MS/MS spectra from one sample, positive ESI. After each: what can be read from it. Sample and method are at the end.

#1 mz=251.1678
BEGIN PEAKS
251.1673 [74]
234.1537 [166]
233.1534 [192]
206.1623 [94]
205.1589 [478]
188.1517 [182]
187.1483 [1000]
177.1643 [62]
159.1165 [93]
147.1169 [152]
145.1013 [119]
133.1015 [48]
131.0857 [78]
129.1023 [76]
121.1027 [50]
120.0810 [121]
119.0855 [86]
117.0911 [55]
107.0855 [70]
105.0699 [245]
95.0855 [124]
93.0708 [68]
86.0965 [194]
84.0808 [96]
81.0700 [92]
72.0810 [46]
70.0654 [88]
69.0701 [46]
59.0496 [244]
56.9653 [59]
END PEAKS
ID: By mass alone: 59.0496 C3H7O+. No confident formula. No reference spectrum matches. Retention 2.5 min.

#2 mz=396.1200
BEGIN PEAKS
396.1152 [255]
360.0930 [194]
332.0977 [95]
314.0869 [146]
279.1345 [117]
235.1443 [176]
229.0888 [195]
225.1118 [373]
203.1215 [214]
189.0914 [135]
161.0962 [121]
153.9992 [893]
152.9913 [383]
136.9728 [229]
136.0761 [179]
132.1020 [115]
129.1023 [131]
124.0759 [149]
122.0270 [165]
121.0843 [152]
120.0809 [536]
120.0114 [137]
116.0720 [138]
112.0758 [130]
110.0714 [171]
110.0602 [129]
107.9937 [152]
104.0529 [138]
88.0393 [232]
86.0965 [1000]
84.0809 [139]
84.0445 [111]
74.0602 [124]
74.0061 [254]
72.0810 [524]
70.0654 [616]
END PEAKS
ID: By mass alone: 120.0809 C8H10N+, 88.0393 C3H6NO2+, 86.0965 C5H12N+, 84.0809 C5H10N+, 84.0445 C4H6NO+, 74.0602 C3H8NO+, 72.0810 C4H10N+, 70.0654 C4H8N+. Often a marker: 120.0809 (phenylalanine immonium), 86.0965 (leucine or isoleucine immonium), 70.0654 (proline immonium); isomers are possible. No confident formula. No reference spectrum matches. Retention 2.6 min.

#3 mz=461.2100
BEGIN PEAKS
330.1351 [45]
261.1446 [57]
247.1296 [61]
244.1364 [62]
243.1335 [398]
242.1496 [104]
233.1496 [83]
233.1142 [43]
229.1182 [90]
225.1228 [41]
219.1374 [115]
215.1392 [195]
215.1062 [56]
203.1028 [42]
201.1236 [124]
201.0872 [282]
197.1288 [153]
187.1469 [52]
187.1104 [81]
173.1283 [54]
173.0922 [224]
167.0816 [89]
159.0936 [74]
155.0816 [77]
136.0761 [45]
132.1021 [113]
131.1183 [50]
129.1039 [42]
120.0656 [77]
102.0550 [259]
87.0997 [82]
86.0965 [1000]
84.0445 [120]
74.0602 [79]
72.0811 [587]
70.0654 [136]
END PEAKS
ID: By mass alone: 120.0656 C4H10NO3+, 102.0550 C4H8NO2+, 86.0965 C5H12N+, 84.0445 C4H6NO+, 74.0602 C3H8NO+, 72.0811 C4H10N+, 70.0654 C4H8N+. Often a marker: 86.0965 (leucine or isoleucine immonium); isomers are possible. Ranked ion formulas (unconfirmed): C24H33N2O5S+, score 0.10. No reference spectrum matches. Retention 1.5 min.

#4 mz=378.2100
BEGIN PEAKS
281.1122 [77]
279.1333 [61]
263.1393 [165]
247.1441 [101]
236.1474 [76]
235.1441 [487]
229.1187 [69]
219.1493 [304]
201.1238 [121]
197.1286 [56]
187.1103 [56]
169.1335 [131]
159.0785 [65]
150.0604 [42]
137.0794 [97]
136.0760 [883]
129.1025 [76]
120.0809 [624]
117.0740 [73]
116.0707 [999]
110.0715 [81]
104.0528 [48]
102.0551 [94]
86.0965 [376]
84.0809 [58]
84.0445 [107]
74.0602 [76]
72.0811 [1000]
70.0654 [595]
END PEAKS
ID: By mass alone: 120.0809 C8H10N+, 116.0707 C5H10NO2+, 102.0551 C4H8NO2+, 86.0965 C5H12N+, 84.0809 C5H10N+, 84.0445 C4H6NO+, 74.0602 C3H8NO+, 72.0811 C4H10N+, 70.0654 C4H8N+. Often a marker: 120.0809 (phenylalanine immonium), 86.0965 (leucine or isoleucine immonium), 70.0654 (proline immonium); isomers are possible. No confident formula. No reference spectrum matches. Retention 1.5 min.

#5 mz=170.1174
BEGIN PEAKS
170.1198 [265]
153.0933 [59]
148.9773 [238]
143.1180 [189]
140.1071 [182] (C8H14NO+ (CH2O lost))
139.0954 [92]
138.0916 [734] (C8H12NO+ (CH4O lost))
135.0822 [79]
130.9667 [154]
127.1134 [80]
126.0927 [67] (C7H12NO+ (C2H4O lost))
125.9628 [65]
125.0976 [72]
111.0453 [66] (C6H7O2+ (C3H9N lost))
110.0965 [380] (C7H12N+ (C2H4O2 lost))
110.0715 [122]
110.0602 [262] (C6H8NO+ (C3H8O lost))
107.0858 [103] (C8H11+ (CH5NO2 lost))
97.0656 [79] (C6H9O+ (C3H7NO lost))
96.0817 [62] (C6H10N+ (C3H6O2 lost))
96.0453 [69] (C5H6NO+ (C4H10O lost))
95.0855 [289] (C7H11+ (C2H5NO2 lost))
93.0699 [139] (C7H9+ (C2H7NO2 lost))
89.0709 [1000]
86.0965 [659] (C5H12N+ (C4H4O2 lost))
85.0655 [75] (C5H9O+ (C4H7NO lost))
84.0809 [200] (C5H10N+ (C4H6O2 lost))
83.0856 [194] (C6H11+ (C3H5NO2 lost))
82.0653 [133] (C5H8N+ (C4H8O2 lost))
79.0550 [71] (C6H7+ (C3H9NO2 lost))
72.0810 [497] (C4H10N+ (C5H6O2 lost))
72.0447 [584] (C3H6NO+ (C6H10O lost))
70.0654 [208] (C4H8N+)
69.0702 [140] (C5H9+)
67.0551 [77] (C5H7+)
55.0547 [123] (C4H7+)
END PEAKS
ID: Tentative composition C9H16NO2+. Confidence 0.50. Retention 1.9 min.

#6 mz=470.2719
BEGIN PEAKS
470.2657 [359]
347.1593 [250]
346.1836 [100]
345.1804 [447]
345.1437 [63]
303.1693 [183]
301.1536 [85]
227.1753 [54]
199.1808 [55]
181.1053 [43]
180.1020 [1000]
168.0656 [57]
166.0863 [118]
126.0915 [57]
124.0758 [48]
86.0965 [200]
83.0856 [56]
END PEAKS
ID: By mass alone: 86.0965 C5H12N+, 83.0856 C6H11+. Often a marker: 86.0965 (leucine or isoleucine immonium); isomers are possible. No confident formula. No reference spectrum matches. Retention 3.2 min.

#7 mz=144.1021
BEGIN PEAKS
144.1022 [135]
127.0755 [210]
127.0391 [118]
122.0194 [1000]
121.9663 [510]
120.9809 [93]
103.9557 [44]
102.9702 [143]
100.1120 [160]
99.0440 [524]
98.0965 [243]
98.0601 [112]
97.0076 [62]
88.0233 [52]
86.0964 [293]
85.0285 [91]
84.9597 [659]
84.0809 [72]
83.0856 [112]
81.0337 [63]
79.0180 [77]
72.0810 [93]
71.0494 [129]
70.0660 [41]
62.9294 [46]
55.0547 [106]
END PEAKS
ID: Composition C7H14NO2+; not identified further. Some main peaks are unassigned, so the spectrum may be mixed. Retention 1.8 min.

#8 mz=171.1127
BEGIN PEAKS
154.1227 [634]
150.0142 [119]
148.9769 [96]
143.1181 [297] (C7H15N2O+ (CO lost))
137.0964 [72]
136.1124 [48]
130.9667 [51]
125.0976 [46]
122.0195 [63]
119.0856 [69]
111.0804 [45] (C7H11O+ (CH4N2O lost))
109.1012 [446]
95.0855 [83] (C7H11+ (CH4N2O2 lost))
93.0700 [56] (C7H9+ (CH6N2O2 lost))
91.0551 [42] (C7H7+ (CH8N2O2 lost))
89.0710 [360] (C3H9N2O+ (C5H6O lost))
87.0997 [56]
86.0965 [1000] (C5H12N+ (C3H3NO2 lost))
84.0808 [47] (C5H10N+ (C3H5NO2 lost))
83.0856 [84] (C6H11+ (C2H4N2O2 lost))
75.0555 [190] (C2H7N2O+ (C6H8O lost))
72.0810 [40] (C4H10N+ (C4H5NO2 lost))
72.0446 [230] (C3H6NO+ (C5H9NO lost))
70.0654 [56] (C4H8N+)
69.0702 [145] (C5H9+)
67.0546 [183] (C5H7+)
56.0499 [214] (C3H6N+)
55.0546 [44] (C4H7+)
END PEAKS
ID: C8H15N2O2+; most likely C8H14N2O2 as [M+H]+. No structure assigned. Confidence 0.82. Retention 2.3 min.
Chance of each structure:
- 0.06 3-(2-methylpropyl)piperazine-2,5-dione, CC(C)CC1NC(=O)CNC1=O as [M+H]+
- 0.04 Gly-Leu, CC(C)CC(NC(=O)CN)C(=O)O as [M+H-H2O]+
- 0.04 CCC(C)C1NC(=O)CNC1=O as [M+H]+
- 0.86 other

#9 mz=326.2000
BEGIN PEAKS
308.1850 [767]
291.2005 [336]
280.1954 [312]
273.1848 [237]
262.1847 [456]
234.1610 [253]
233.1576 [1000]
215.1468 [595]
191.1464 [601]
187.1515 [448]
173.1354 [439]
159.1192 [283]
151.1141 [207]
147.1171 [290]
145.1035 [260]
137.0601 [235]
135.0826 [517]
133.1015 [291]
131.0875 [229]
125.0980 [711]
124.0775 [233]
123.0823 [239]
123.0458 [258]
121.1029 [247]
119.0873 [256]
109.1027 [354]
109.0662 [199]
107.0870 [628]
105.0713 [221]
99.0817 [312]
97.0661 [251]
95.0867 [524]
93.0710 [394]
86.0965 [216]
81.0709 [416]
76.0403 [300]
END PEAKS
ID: Neutral losses: CH2O2 to 280.1954, CH2O2 + H2O to 262.1847. By mass alone: 147.1171 C11H15+, 133.1015 C10H13+, 99.0817 C6H11O+, 97.0661 C6H9O+, 95.0867 C7H11+, 93.0710 C7H9+, 86.0965 C5H12N+, 81.0709 C6H9+, 76.0403 C2H6NO2+. Often a marker: 86.0965 (leucine or isoleucine immonium); isomers are possible. No confident formula. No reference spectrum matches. Retention 3.0 min.

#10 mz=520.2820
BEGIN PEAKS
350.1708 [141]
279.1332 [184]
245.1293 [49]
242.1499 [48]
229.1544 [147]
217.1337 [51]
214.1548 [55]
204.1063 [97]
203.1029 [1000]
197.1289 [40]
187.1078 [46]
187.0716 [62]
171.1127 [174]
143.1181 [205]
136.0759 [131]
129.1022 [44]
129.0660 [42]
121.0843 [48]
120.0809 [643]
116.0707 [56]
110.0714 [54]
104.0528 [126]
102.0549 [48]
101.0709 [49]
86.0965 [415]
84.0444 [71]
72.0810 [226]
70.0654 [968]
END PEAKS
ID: By mass alone: 120.0809 C8H10N+, 116.0707 C5H10NO2+, 86.0965 C5H12N+, 84.0444 C4H6NO+, 72.0810 C4H10N+, 70.0654 C4H8N+. Often a marker: 120.0809 (phenylalanine immonium), 86.0965 (leucine or isoleucine immonium), 70.0654 (proline immonium); isomers are possible. No confident formula. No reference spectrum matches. Retention 2.2 min.

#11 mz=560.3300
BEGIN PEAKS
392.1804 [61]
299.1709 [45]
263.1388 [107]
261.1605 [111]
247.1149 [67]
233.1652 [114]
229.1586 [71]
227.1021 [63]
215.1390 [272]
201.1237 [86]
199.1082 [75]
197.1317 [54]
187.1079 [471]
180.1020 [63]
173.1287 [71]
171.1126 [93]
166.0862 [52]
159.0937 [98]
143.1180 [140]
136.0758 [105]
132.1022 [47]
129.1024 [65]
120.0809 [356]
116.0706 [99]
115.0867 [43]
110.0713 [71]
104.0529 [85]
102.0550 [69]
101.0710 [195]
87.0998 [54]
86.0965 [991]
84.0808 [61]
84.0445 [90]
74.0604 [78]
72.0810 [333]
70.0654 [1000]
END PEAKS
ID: By mass alone: 120.0809 C8H10N+, 116.0706 C5H10NO2+, 102.0550 C4H8NO2+, 101.0710 C4H9N2O+, 86.0965 C5H12N+, 84.0808 C5H10N+, 84.0445 C4H6NO+, 74.0604 C3H8NO+, 72.0810 C4H10N+, 70.0654 C4H8N+. Often a marker: 120.0809 (phenylalanine immonium), 86.0965 (leucine or isoleucine immonium), 70.0654 (proline immonium); isomers are possible. Ranked ion formulas (unconfirmed): C28H47N3NaO7+, score 0.09; C25H46N5O9+, score 0.09. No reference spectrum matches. Retention 2.8 min.

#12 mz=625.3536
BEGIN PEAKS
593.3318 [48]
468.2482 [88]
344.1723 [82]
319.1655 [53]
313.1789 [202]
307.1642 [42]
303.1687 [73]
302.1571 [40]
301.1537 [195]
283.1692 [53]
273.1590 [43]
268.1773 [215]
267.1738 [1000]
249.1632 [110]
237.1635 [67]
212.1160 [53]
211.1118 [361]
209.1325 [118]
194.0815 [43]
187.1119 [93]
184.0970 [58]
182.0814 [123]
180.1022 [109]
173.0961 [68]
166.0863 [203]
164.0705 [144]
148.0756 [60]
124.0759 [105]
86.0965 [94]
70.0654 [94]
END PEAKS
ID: By mass alone: 86.0965 C5H12N+, 70.0654 C4H8N+. No confident formula. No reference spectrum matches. Retention 3.5 min.

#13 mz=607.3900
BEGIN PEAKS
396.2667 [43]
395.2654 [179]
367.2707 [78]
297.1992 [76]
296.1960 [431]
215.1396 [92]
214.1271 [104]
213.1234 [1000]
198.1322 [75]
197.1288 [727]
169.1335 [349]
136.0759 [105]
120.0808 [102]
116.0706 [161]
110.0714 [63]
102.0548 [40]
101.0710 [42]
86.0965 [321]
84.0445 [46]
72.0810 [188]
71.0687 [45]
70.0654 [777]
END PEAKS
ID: By mass alone: 120.0808 C8H10N+, 116.0706 C5H10NO2+, 86.0965 C5H12N+, 72.0810 C4H10N+, 70.0654 C4H8N+. Often a marker: 86.0965 (leucine or isoleucine immonium), 70.0654 (proline immonium); isomers are possible. No confident formula. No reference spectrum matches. Retention 2.3 min.

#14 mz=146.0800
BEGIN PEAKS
130.0864 [415]
130.0501 [235] (C5H8NO3+ (CH4 lost))
102.0550 [87] (C4H8NO2+ (C2H4O lost))
84.0808 [1000] (C5H10N+ (CH2O3 lost))
84.0445 [413] (C4H6NO+ (C2H6O2 lost))
END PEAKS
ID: C6H12NO3+; most likely C6H11NO3 as [M+H]+. No structure assigned. Confidence 0.85. Retention 0.3 min.

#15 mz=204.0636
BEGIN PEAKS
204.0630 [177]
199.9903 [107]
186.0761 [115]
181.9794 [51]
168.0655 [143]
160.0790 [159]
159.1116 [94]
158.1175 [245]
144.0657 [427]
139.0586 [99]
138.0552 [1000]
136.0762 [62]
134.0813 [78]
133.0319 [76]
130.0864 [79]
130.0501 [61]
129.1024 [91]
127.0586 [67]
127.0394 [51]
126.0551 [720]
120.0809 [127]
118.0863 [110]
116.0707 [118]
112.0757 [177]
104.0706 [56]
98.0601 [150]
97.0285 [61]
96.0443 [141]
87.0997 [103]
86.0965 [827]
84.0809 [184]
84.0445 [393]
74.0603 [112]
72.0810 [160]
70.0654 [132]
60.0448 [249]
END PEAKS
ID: By mass alone: 130.0501 C5H8NO3+, 120.0809 C8H10N+, 116.0707 C5H10NO2+, 84.0809 C5H10N+, 84.0445 C4H6NO+, 74.0603 C3H8NO+, 70.0654 C4H8N+, 60.0448 C2H6NO+. Often a marker: 84.0809 (lysine or pipecolate immonium), 84.0445 (glutamate or glutamine fragment); isomers are possible. No confident formula. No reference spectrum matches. Retention 0.5 min.

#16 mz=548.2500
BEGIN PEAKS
399.1510 [109] (C16H23N4O8+)
381.1470 [56]
348.1827 [58] (C19H26NO5+)
330.1707 [103] (C19H24NO4+)
330.1338 [161]
312.1589 [59] (C19H22NO3+)
312.1235 [177]
284.1271 [83] (C17H18NO3+)
219.1337 [380] (C9H19N2O4+)
217.0823 [239] (C8H13N2O5+)
201.1237 [144] (C9H17N2O3+)
201.0871 [375] (C8H13N2O4+)
199.0717 [244] (C8H11N2O4+)
189.0895 [91]
187.1086 [95] (C8H15N2O3+)
184.0828 [74]
183.0767 [539] (C8H11N2O3+)
181.0628 [42]
173.1310 [221]
173.0922 [514] (C7H13N2O3+)
171.0789 [215] (C10H9N3+•)
159.0782 [50]
155.0816 [642] (C7H11N2O2+)
132.1021 [533] (C6H14NO2+)
130.0501 [167] (C5H8NO3+)
129.1034 [53] (C6H13N2O+)
126.0551 [94] (C6H8NO2+)
110.0725 [67]
102.0550 [1000] (C4H8NO2+)
101.0719 [54] (C4H9N2O+)
87.1007 [60]
86.0965 [762] (C5H12N+)
84.0444 [315] (C4H6NO+)
72.0810 [179] (C4H10N+)
70.0654 [200] (C4H8N+)
60.0449 [129] (C2H6NO+)
END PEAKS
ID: C22H38N5O11+; most likely C22H37N5O11 as [M+H]+. No structure assigned. Confidence 0.90. Retention 1.5 min.

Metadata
Source: Mus musculus
Mass spectrometer: Q Exactive
Time: age 11 weeks
Material: feces
Health: healthy
Medium: high-fat diet
Treatment: air (control)
Genotype: Ldlr knockout
Method: RPLC positive mode Q Exactive
Study: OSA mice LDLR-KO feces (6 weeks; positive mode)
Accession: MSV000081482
